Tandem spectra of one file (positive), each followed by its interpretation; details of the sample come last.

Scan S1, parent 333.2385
strong (>30%): 117.055 [C5H9O3+]
medium (5-30%): 80.948 116.071 [C5H10NO2+] 217.081 270.172 303.708
weak (<5%): 97.877 169.896 172.939 177.091 [C11H13O2+] 244.855
Which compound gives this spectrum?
Ion formula probably C16H33N2O5+. This ion alone may not settle the call. It comes off at 5.8 min.

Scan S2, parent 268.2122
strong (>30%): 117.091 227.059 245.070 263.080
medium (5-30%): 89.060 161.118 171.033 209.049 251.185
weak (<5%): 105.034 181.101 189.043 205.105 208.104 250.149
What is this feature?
No confident formula. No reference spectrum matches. It comes off at 5.4 min.

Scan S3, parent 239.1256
strong (>30%): 93.070 [C7H9+] 99.044 [C5H7O2+] 105.034 [C7H5O+] 111.081 [C7H11O+] 133.101 [C10H13+] 145.101 [C11H13+ loss of H7NaO4] 151.112 [C10H15O+ loss of CH5NaO3] 163.075 163.112 [C11H15O+ loss of H5NaO3] 175.050 203.143 221.117 221.153 239.126 [precursor]
medium (5-30%): 81.070 [C6H9+] 109.065 [C7H9O+] 175.112 179.106 [C11H15O2+ loss of H5NaO2]
Which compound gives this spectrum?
Likely formula C11H20O4 ([M+Na]+, ion C11H20NaO4+). This ion alone may not settle the call. It comes off at 5.1 min.

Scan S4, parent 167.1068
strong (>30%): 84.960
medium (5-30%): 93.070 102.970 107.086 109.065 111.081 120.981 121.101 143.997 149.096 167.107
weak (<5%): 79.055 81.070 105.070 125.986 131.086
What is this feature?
Likely formula C10H14O2 ([M+H]+, ion C10H15O2+). Some main peaks are unassigned, so the spectrum may be mixed. It comes off at 5.7 min.

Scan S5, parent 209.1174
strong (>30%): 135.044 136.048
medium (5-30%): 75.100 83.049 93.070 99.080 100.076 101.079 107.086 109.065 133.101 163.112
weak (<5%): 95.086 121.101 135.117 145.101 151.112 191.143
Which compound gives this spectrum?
The ion is C12H17O3+. Possibly formed in the source. It comes off at 6.7 min.

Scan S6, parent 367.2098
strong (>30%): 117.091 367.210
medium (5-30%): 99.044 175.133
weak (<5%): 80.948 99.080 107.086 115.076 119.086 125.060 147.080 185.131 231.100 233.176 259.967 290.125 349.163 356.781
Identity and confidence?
By mass alone: 125.060 C7H9O2+, 119.086 C9H11+, 117.091 C6H13O2+, 107.086 C8H11+, 99.080 C6H11O+, 99.044 C5H7O2+. No confident formula. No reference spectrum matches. It comes off at 6.4 min.

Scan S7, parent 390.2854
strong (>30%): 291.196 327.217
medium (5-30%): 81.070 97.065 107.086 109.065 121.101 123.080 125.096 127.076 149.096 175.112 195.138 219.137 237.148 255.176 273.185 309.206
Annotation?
Formula candidates: C20H40NO6+ 0.84. If C20H40NO6+: fragment formulas: 327.217 C18H31O5+, 309.206 C18H29O4+, 291.196 C18H27O3+, 273.185 C18H25O2+, 195.138 C12H19O2+, 175.112 C12H15O+, 149.096 C10H13O+, 127.076 C7H11O2+, 125.096 C8H13O+, 123.080 C8H11O+, 121.101 C9H13+, 109.065 C7H9O+, 107.086 C8H11+, 97.065 C6H9O+, 81.070 C6H9+. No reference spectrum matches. It comes off at 6.4 min.

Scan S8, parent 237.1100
strong (>30%): 237.110 [precursor]
medium (5-30%): 93.070 [C7H9+] 107.086 [C8H11+] 109.065 [C7H9O+] 113.060 [C6H9O2+] 121.065 [C8H9O+] 123.080 [C8H11O+] 133.101 [C10H13+] 139.076 [C8H11O2+ loss of C3H7NaO2] 145.102 [C11H13+ loss of H5NaO4] 149.054 159.117 173.132 177.128 179.071 179.106 [C11H15O2+ loss of H3NaO2] 191.143 219.138
Best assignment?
The ion is C11H18NaO4+. This ion alone may not settle the call. It comes off at 6.5 min.

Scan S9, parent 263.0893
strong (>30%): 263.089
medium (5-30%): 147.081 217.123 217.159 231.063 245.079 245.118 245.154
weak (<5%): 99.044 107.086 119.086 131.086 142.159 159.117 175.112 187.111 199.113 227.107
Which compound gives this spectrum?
Ion formula probably C12H16NaO5+. It comes off at 6.2 min.

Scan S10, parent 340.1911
strong (>30%): 149.024 [C8H5O3+] 281.118 [C18H17O3+ loss of C3H9N] 340.191 [precursor]
medium (5-30%): 91.054 [C7H7+] 100.112 [C6H14N+] 107.049 [C7H7O+] 117.070 [C9H9+] 135.044 [C8H7O2+] 145.065 [C10H9O+] 182.154 [C11H20NO+] 209.165 210.149 [C12H20NO2+] 213.178 227.176 235.112 [C17H15O+] 263.107 [C18H15O2+ loss of C3H11NO] 276.728
weak (<5%): 131.071 [C6H11O3+]
Identity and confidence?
Ion formula probably C21H26NO3+. It comes off at 5.5 min.

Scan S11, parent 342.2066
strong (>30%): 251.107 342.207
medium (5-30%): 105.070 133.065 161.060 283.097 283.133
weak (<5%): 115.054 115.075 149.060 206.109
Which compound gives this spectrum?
Ion formula probably C21H28NO3+. Some main peaks are unassigned, so the spectrum may be mixed. It comes off at 5.0 min.

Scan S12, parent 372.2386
strong (>30%): 109.101 [C8H13+] 155.107 [C9H15O2+] 165.091 [C10H13O2+] 172.134 [C9H18NO2+] 173.117 [C9H17O3+] 183.102 [C10H15O3+]
medium (5-30%): 95.085 [C7H11+] 107.086 [C8H11+] 109.065 [C7H9O+] 113.060 [C6H9O2+] 119.086 [C9H11+] 123.080 [C8H11O+] 137.096 [C9H13O+] 149.060 [C9H9O2+] 151.077 153.091 [C9H13O2+] 291.194 309.172
What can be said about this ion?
Ion formula probably C19H34NO6+. It comes off at 6.6 min.

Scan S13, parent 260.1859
strong (>30%): 134.071 143.107 [C8H15O2+] 169.041 225.149 [C13H21O3+ loss of H2O + NH3]
medium (5-30%): 81.070 [C6H9+] 85.065 [C5H9O+] 88.076 [C4H10NO+] 92.026 [C6H4O+•] 95.086 [C7H11+] 106.086 [C4H12NO2+] 125.096 [C8H13O+] 127.075 [C7H11O2+] 133.101 [C10H13+] 151.112 [C10H15O+] 161.133 [C12H17+ loss of CH9NO4] 179.143 [C12H19O+ loss of CH7NO3] 207.138 [C13H19O2+ loss of 2 H2O + NH3] 215.164 [C12H23O3+ loss of CH3NO]
Identity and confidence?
Ion formula probably C13H26NO4+. It comes off at 6.1 min.

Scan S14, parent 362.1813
strong (>30%): 151.076 [C9H11O2+] 169.086 [C9H13O3+]
medium (5-30%): 95.049 [C6H7O+] 95.086 [C7H11+] 105.070 [C8H9+] 107.086 [C8H11+] 109.065 [C7H9O+] 117.055 [C5H9O3+] 123.081 [C8H11O+] 125.060 [C7H9O2+] 133.065 [C9H9O+] 141.091 [C8H13O2+] 159.066 [C7H11O4+] 170.117 [C9H16NO2+] 228.160 [C12H22NO3+] 303.101 321.029 339.039
Best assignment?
Ion formula probably C16H28NO8+. It comes off at 6.7 min.

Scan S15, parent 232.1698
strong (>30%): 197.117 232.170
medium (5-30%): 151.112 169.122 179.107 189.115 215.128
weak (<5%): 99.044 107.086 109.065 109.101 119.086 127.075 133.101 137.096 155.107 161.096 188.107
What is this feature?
Ion formula probably C15H22NO+. It comes off at 6.5 min.

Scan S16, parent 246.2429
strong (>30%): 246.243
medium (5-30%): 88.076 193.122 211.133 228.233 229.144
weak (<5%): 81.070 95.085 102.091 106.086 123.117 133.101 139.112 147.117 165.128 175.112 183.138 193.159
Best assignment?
The ion is C14H32NO2+. It comes off at 7.1 min.

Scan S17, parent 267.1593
strong (>30%): 149.024 204.102 209.117 [C12H17O3+ loss of C3H6O] 231.138 [C15H19O2+ loss of 2 H2O] 249.148 [C15H21O3+ loss of H2O] 267.159 [precursor]
medium (5-30%): 101.060 [C5H9O2+] 107.086 [C8H11+] 119.086 [C9H11+] 121.101 [C9H13+] 125.060 [C7H9O2+] 148.039 149.096 [C10H13O+] 167.107 [C10H15O2+] 189.128 [C13H17O+ loss of C2H6O3] 191.107 [C12H15O2+ loss of C3H8O2] 203.143 [C14H19O+ loss of CH2O2 + H2O] 222.113
Identity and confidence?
Likely formula C15H22O4 ([M+H]+, ion C15H23O4+). It comes off at 5.3 min.

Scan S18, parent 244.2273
strong (>30%): 142.159 [C9H20N+] 244.227 [precursor]
medium (5-30%): 89.060 93.070 [C7H9+] 100.112 [C6H14N+] 121.065 165.091 181.122 191.107 209.117 227.128
weak (<5%): 87.044 121.101 133.086 133.101 158.190 [C10H24N+ loss of C4H6O2] 163.112 202.180
What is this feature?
Likely formula C14H29NO2 ([M+H]+, ion C14H30NO2+). It comes off at 6.0 min.

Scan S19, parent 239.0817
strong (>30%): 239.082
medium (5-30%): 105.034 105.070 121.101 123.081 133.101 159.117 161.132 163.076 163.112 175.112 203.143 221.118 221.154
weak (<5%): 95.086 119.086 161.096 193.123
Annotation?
By mass alone: 163.112 C11H15O+, 161.096 C11H13O+, 159.117 C12H15+, 133.101 C10H13+, 123.081 C8H11O+, 121.101 C9H13+, 119.086 C9H11+, 105.070 C8H9+, 95.086 C7H11+. No confident formula. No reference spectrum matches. It comes off at 6.4 min.

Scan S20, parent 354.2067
strong (>30%): 231.117 277.123 [C19H17O2+ loss of C3H11NO] 354.206 [precursor]
medium (5-30%): 91.054 [C7H7+] 105.034 [C7H5O+] 105.070 [C8H9+] 107.086 [C8H11+] 117.070 [C9H9+] 159.081 [C11H11O+] 193.101 [C15H13+] 207.117 [C16H15+] 217.103 235.112 [C17H15O+] 249.127 [C18H17O+] 291.122 295.097 295.133 [C19H19O3+ loss of C3H9N] 319.154
Best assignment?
Ion formula probably C22H28NO3+. It comes off at 5.3 min.

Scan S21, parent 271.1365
strong (>30%): 211.079 [C11H15O2S+ loss of C3H8O] 271.136 [precursor]
medium (5-30%): 149.096 [C10H13O+] 155.016 [C7H7O2S+] 164.120 [C11H16O+•]
weak (<5%): 95.085 [C7H11+] 97.065 107.085 109.065 115.075 [C6H11O2+] 121.101 133.101 147.117 [C11H15+] 155.106 [C9H15O2+] 175.111 193.122 [C12H17O2+ loss of C2H6OS] 195.138 207.138
What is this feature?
Ion formula probably C14H23O3S+. It comes off at 6.6 min.

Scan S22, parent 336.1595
strong (>30%): 277.086 [C18H13O3+ loss of C3H9N]
medium (5-30%): 197.012 249.091 [C17H13O2+ loss of C4H9NO] 267.054 295.049 336.157 [precursor]
weak (<5%): 179.002 215.023 313.061
Annotation?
Ion formula probably C21H22NO3+. It comes off at 5.8 min.

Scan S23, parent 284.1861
strong (>30%): 209.117 [C12H17O3+ loss of C3H9NO] 239.082
medium (5-30%): 135.081 [C9H11O+]
weak (<5%): 231.138 249.149
What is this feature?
Ion formula probably C15H26NO4+. It comes off at 6.3 min.

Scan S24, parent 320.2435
strong (>30%): 103.039 [C4H7O3+] 127.112 [C8H15O+] 261.092
medium (5-30%): 85.065 [C5H9O+] 93.070 [C7H9+] 95.049 [C6H7O+] 97.065 [C6H9O+] 107.086 [C8H11+] 113.060 [C6H9O2+] 117.055 [C5H9O3+] 123.080 [C8H11O+] 133.101 [C10H13+] 151.112 [C10H15O+] 169.087 [C9H13O3+] 217.101 221.153 [C14H21O2+ loss of C2H13NO3] 239.164 [C14H23O3+ loss of C2H11NO2] 243.159 [C13H23O4+ loss of C3H11NO]
What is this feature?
Ion formula probably C16H34NO5+. This ion alone may not settle the call. It comes off at 6.1 min.

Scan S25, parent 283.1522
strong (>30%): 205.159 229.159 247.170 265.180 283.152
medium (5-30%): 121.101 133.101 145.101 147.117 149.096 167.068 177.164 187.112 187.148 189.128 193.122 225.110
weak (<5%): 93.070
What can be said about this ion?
By mass alone: 149.096 C10H13O+, 147.117 C11H15+, 145.101 C11H13+, 133.101 C10H13+, 121.101 C9H13+. No confident formula. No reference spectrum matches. It comes off at 6.5 min.

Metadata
MS platform: Q Exactive
Run type: blank
Dataset: Moorea2021 Diel PearlJam Recharge
Keywords: Coral reefs, DOM
